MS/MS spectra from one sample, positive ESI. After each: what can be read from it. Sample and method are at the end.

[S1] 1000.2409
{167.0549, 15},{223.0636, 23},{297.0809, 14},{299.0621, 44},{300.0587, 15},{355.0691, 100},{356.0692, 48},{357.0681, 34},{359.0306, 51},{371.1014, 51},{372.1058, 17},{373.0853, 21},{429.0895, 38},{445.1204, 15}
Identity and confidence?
Likely siloxane background ion. (p = 0.95). It comes off at 807 s.

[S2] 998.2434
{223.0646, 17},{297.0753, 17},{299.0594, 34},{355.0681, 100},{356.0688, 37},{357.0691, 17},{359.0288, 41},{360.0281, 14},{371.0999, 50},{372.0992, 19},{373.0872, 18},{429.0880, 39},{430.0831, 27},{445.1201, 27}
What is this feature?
Likely siloxane background ion. (p = 0.95). It comes off at 808 s.

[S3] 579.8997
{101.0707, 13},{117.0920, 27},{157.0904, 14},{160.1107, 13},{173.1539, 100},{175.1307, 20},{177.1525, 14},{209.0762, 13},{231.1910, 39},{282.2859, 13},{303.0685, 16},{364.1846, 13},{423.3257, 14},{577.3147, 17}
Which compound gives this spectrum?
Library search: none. No formula scored well. By mass alone: 101.0707 C4H9N2O+. It comes off at 825 s.

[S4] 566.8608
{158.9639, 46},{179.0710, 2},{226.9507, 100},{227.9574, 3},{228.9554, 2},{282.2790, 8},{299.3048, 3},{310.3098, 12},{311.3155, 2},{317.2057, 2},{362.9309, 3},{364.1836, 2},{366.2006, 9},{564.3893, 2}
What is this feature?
Likely inorganic or metal-containing ion. (p = 0.80). It comes off at 852 s.

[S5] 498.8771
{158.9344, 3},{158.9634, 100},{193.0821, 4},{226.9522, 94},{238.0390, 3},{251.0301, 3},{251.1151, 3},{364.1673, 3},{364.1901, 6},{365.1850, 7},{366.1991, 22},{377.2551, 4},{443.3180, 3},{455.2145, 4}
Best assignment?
Likely inorganic or metal-containing ion. (p = 0.80). It comes off at 852 s.

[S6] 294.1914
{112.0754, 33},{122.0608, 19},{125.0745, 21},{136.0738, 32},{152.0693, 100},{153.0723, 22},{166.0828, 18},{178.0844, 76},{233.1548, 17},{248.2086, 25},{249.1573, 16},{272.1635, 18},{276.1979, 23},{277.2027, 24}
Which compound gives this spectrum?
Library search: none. Formula candidates: C13H28NO6+ (score 0.21, explains 59%). It comes off at 858 s.

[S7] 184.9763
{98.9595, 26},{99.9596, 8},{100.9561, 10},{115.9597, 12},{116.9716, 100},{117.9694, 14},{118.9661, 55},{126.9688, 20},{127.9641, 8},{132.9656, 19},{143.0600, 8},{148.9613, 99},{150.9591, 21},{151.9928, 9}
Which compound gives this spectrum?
Ion formula probably C9H3ClNaO+. Some main peaks are unassigned, so the spectrum may be mixed. It comes off at 866 s.

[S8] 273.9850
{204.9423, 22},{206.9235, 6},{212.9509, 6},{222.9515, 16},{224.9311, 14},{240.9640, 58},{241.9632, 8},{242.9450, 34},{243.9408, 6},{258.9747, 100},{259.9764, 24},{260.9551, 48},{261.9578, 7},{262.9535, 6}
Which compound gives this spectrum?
Likely inorganic or metal-containing ion. (p = 0.80). It comes off at 1079 s.

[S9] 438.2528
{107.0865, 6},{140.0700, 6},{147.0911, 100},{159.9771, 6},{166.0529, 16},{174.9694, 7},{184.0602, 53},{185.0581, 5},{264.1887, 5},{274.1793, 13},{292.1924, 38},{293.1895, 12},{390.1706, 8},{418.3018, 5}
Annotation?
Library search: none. No formula scored well. Mass differences fit C6H10O4 to 292.1924. By mass alone: 107.0865 C8H11+. It comes off at 1145 s.

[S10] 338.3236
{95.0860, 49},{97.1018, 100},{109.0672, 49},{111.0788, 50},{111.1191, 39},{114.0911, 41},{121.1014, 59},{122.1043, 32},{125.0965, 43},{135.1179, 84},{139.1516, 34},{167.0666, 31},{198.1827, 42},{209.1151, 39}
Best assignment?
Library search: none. No formula scored well. By mass alone: 135.1179 C10H15+, 97.1018 C7H13+. It comes off at 1171 s.

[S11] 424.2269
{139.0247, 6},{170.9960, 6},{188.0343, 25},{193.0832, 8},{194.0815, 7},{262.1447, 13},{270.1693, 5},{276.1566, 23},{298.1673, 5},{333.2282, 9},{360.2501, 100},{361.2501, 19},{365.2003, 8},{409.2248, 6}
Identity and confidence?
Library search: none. Formula candidates: C21H34N3O4S+ (score 0.11, explains 86%). It comes off at 1207 s.

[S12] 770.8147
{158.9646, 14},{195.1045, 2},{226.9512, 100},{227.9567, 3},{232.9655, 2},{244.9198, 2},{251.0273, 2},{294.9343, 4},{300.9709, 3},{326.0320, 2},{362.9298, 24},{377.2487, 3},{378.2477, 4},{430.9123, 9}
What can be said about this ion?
Probably not a sample metabolite as such: salt cluster ion, C9H11O22PNa10K+. (p = 0.65). It comes off at 1216 s.

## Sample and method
Study organism: Colostethus panamansis
Instrument: maXis
Extract: ethyl acetate
Setting: ventral skin
Medium: R2A broth
Study: 3D molecular cartography of the Panamanian rocket frog Colostethus panamansis (Dendrobatidae)
Tags: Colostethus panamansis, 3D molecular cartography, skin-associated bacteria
